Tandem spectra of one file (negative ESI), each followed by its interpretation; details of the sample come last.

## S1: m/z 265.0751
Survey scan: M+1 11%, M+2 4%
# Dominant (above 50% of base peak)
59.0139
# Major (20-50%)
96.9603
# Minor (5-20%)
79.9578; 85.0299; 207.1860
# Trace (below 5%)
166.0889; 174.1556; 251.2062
Best ion formula, uncertain: C10H17O6S-. This scan alone may not settle the call. Retention 0.7 min. CE 77.

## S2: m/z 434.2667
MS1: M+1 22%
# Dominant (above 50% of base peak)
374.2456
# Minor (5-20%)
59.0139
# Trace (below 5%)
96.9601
C23H36N3O5-; most likely C21H33N3O3 as [M+CH3COO]-. No structure assigned. Retention 0.7 min. CE 77.
Chance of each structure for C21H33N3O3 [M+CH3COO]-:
  0.49 CC(C)(C)C(=O)Nc1cc(NC(=O)C(C)(C)C)cc(NC(=O)C(C)(C)C)c1
  0.04 N-[3,5-bis(3-methylbutanoylamino)phenyl]-3-methylbutanamide, CC(C)CC(=O)Nc1cc(NC(=O)CC(C)C)cc(NC(=O)CC(C)C)c1
  0.47 other

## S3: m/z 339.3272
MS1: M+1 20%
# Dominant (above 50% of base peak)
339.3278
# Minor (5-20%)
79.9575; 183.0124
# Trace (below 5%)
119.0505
Best ion formula, uncertain: C22H43O2-. May be an in-source fragment. Retention 0.7 min. CE 77.

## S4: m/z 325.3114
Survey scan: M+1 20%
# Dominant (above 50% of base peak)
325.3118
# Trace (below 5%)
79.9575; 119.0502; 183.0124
Best ion formula, uncertain: C21H41O2-. Retention 0.7 min. CE 77.

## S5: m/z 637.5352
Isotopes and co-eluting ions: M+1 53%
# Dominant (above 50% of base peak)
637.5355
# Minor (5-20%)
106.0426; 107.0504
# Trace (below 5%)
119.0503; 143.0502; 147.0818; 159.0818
Best ion formula, uncertain: C46H69O-. Retention 0.7 min. CE 77.

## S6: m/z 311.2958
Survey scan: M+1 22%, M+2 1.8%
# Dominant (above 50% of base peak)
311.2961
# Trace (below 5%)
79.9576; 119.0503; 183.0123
C20H39O2-; most likely C20H40O2 as [M-H]-. No structure assigned. Retention 0.7 min. CE 77.

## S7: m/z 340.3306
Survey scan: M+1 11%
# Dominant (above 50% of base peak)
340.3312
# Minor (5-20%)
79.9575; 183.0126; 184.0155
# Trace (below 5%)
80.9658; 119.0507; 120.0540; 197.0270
Best ion formula, uncertain: C22H43O2-. What was isolated is the M+1 isotope of that ion. Retention 0.7 min. CE 77.

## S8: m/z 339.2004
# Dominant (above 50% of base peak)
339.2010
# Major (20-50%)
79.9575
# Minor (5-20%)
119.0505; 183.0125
Likely calcium adduct ion: CaC13H35N2O3S-. The spectrum may be mixed. Retention 0.7 min. CE 77.

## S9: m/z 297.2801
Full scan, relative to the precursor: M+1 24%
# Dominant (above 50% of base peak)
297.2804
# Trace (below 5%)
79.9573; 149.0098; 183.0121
Ion formula C19H37O2-; adduct and structure open. This scan alone may not settle the call. Retention 0.7 min. CE 77.

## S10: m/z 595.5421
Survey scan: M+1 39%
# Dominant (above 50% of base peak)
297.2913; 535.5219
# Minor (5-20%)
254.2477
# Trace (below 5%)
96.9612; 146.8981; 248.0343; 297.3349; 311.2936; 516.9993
Fragment formulas: 535.5219 C34H67N2O2-, 297.2913 C18H37N2O-. Tentatively N-[2-(hexadecanoylamino)ethyl]hexadecanamide, CCCCCCCCCCCCCCCC(=O)NCCNC(=O)CCCCCCCCCCCCCCC or a related isomer (C34H68N2O2, [M+CH3COO]-). Class: Fatty Acyls. Retention 0.7 min. CE 77.
Chance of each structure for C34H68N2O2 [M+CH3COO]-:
  0.50 N-[2-(hexadecanoylamino)ethyl]hexadecanamide, CCCCCCCCCCCCCCCC(=O)NCCNC(=O)CCCCCCCCCCCCCCC
  0.05 N-[4-(tetradecanoylamino)butyl]hexadecanamide, CCCCCCCCCCCCCCCC(=O)NCCCCNC(=O)CCCCCCCCCCCCC
  0.45 other

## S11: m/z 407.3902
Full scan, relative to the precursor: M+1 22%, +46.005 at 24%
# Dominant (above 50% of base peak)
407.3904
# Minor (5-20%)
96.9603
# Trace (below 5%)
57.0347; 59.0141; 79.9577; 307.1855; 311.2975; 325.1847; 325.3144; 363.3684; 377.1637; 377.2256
Main product ions: 59.0141 C2H3O2-, 57.0347 C3H5O-. Best ion formula, uncertain: C27H51O2-. Retention 0.7 min. CE 77.

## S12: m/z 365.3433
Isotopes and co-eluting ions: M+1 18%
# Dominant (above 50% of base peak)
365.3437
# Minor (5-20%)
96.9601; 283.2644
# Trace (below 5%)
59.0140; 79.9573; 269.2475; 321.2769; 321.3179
C24H45O2-; most likely C24H46O2 as [M-H]-. No structure assigned. Retention 0.8 min. CE 77.

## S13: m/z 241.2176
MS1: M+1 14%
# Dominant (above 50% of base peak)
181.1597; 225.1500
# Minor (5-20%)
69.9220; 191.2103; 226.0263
C15H29O2-; most likely C15H30O2 as [M-H]-. No structure assigned. Much of the strong signal is not assigned to this ion. Retention 0.8 min. CE 77.

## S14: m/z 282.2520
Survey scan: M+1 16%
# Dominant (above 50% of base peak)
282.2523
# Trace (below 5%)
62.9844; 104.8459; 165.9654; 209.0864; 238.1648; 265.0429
Ion formula C18H33O2-; adduct and structure open. What was isolated is the M+1 isotope of that ion. Retention 0.8 min. CE 77.

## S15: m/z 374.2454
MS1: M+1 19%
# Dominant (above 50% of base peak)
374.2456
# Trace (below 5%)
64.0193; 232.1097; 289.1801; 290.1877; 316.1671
Main product ions: 316.1671 C17H22N3O3-, 290.1877 C16H24N3O2-, 232.1097 C12H14N3O2-, 64.0193 C4H2N-. Best ion formula, uncertain: C21H32N3O3-. Retention 0.8 min. CE 77.

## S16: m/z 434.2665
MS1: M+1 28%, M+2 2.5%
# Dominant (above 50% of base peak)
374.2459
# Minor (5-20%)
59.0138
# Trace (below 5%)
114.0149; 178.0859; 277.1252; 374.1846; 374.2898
C23H36N3O5-; most likely C21H33N3O3 as [M+CH3COO]-. No structure assigned. Class: Benzene and substituted derivatives. Retention 0.8 min. CE 77.
Chance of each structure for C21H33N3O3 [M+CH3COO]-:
  0.49 CC(C)(C)C(=O)Nc1cc(NC(=O)C(C)(C)C)cc(NC(=O)C(C)(C)C)c1
  0.04 N-[3,5-bis(3-methylbutanoylamino)phenyl]-3-methylbutanamide, CC(C)CC(=O)Nc1cc(NC(=O)CC(C)C)cc(NC(=O)CC(C)C)c1
  0.47 other

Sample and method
Sample origin: Escherichia coli
Acquired on: Thermo Orbitrap Exploris 240
Dose: 4x MIC
Strain: clinical isolate
Time: 0 h
Material: bacterial cell pellet
Title: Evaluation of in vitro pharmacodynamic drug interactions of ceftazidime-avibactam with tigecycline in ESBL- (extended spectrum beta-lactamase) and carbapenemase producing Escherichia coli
